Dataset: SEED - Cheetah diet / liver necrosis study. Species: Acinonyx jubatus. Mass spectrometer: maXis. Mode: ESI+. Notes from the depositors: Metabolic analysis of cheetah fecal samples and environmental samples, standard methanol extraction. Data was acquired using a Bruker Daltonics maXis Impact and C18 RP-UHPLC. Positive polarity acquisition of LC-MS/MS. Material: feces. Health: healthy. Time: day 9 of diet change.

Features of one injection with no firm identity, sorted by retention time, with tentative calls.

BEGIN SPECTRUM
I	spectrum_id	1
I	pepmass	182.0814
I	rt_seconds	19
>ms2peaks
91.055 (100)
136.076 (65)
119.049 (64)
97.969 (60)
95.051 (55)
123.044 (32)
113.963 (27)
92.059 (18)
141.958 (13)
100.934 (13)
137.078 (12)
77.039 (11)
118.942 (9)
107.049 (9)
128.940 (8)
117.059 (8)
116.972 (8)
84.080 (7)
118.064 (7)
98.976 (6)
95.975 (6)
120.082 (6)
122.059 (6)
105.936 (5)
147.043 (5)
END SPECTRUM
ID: Likely Tyrosine, NC(Cc1ccc(O)cc1)C(=O)O (C9H11NO3, [M+H]+). Class: Carboxylic acids and derivatives. A better scan would help confirm this.
Assigned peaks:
136.076 = C8H10NO+ tyrosine immonium
123.044 = C7H7O2+ (C2H5NO lost)
122.059 = C7H8NO+ (C2H4O2 lost)
120.082 = C8H10N+ phenylalanine immonium
119.049 = C8H7O+ (CH5NO2 lost)
107.049 = C7H7O+ hydroxybenzyl
91.055 = C7H7+ benzyl/tropylium
77.039 = C6H5+ phenyl
Chance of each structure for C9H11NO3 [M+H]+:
Tyrosine, NC(Cc1ccc(O)cc1)C(=O)O: 85%
not listed: 15%

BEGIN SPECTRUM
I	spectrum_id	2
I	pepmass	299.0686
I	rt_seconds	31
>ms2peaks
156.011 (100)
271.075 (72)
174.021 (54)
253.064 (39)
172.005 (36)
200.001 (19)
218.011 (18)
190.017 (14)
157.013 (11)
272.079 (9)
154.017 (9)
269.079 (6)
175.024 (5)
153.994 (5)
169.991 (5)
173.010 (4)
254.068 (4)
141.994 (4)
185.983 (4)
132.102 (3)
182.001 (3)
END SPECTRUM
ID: Probably not a sample metabolite as such: iron adduct ion, FeC11H19N2O4+.

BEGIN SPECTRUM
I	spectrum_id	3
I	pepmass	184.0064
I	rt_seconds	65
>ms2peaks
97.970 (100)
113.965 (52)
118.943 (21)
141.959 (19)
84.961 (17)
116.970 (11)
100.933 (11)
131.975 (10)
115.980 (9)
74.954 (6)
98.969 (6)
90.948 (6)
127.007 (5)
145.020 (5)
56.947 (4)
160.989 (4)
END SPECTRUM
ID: Reads as inorganic or metal-containing ion.

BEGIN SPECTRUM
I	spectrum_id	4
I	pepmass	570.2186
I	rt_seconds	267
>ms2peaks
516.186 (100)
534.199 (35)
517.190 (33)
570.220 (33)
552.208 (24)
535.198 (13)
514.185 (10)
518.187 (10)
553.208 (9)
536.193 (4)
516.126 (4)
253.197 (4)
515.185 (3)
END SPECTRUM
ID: Losses from the precursor: H2O to 552.208, 2 H2O to 534.199.

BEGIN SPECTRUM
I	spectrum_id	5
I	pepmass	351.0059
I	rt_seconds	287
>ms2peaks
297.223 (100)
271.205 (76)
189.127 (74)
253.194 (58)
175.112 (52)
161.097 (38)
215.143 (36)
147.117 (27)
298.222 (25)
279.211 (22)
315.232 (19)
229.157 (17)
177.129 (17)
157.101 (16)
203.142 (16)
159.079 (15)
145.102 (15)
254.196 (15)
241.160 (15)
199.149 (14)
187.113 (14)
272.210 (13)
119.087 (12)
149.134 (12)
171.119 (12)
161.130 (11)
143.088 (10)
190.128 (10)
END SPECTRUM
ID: By mass alone: 147.117 C11H15+, 145.102 C11H13+.

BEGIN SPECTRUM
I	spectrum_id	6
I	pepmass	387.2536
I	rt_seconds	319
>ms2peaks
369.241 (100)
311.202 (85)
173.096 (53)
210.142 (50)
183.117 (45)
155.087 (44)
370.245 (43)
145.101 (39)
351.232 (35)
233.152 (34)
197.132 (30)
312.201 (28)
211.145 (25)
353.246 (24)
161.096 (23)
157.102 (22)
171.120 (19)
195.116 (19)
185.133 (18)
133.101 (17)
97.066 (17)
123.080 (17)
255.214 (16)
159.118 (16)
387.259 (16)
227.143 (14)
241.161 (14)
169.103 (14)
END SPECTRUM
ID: Ion formula C24H35O4+; adduct and structure open. A better scan would help confirm this.
Assigned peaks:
387.259 = precursor
351.232 = C24H31O2+ (2 H2O lost)
311.202 = C21H27O2+ (C3H8O2 lost)
227.143 = C16H19O+ (C8H16O3 lost)
210.142 = C16H18+•
185.133 = C14H17+
183.117 = C14H15+
173.096 = C12H13O+
161.096 = C11H13O+
159.118 = C12H15+
157.102 = C12H13+
155.087 = C12H11+
145.101 = C11H13+
133.101 = C10H13+
123.080 = C8H11O+
97.066 = C6H9O+

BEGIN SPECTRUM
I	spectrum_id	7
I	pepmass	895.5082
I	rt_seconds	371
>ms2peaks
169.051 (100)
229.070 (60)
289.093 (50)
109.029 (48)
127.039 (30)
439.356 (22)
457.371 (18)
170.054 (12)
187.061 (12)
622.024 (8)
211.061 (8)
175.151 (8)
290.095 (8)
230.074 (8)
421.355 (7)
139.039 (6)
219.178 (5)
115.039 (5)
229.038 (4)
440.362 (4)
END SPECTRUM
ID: Ion C47H75O16+, likely [M+H]+ of C47H74O16; structure open. Class: Prenol lipids.
Assigned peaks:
421.355 = C23H49O6+
289.093 = C12H17O8+
211.061 = C10H11O5+
187.061 = C8H11O5+
169.051 = C8H9O4+
139.039 = C7H7O3+
127.039 = C6H7O3+
115.039 = C5H7O3+
109.029 = C6H5O2+

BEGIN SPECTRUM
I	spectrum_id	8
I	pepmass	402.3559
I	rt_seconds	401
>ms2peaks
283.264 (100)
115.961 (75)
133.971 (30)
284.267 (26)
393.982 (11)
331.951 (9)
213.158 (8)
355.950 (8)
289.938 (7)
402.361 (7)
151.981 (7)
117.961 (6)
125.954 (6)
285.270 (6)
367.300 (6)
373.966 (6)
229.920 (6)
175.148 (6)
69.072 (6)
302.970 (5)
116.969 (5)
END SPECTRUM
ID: Best ion formula, uncertain: C23H48NO4+. A better scan would help confirm this. Much of the strong signal is not assigned to this ion.

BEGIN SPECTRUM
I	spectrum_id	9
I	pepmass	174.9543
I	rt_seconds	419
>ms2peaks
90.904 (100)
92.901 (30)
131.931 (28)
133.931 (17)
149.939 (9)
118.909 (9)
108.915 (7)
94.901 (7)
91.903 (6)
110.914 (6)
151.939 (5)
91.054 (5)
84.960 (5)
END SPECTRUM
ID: Reads as inorganic or metal-containing ion.

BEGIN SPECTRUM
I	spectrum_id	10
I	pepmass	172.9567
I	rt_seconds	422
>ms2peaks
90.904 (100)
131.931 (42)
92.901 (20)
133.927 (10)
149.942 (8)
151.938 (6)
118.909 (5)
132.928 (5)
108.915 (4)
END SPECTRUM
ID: Reads as inorganic or metal-containing ion.

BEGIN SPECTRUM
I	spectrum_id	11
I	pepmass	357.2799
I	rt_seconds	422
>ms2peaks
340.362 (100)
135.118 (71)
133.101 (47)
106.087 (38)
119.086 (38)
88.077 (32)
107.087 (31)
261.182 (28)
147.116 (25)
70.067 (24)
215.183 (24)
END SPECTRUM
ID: By mass alone: 133.101 C10H13+, 119.086 C9H11+, 106.087 C4H12NO2+, 88.077 C4H10NO+.

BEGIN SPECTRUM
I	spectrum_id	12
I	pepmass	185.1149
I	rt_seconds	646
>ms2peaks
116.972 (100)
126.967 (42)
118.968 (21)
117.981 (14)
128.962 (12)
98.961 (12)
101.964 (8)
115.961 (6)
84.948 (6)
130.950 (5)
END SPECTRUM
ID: Reads as inorganic or metal-containing ion.
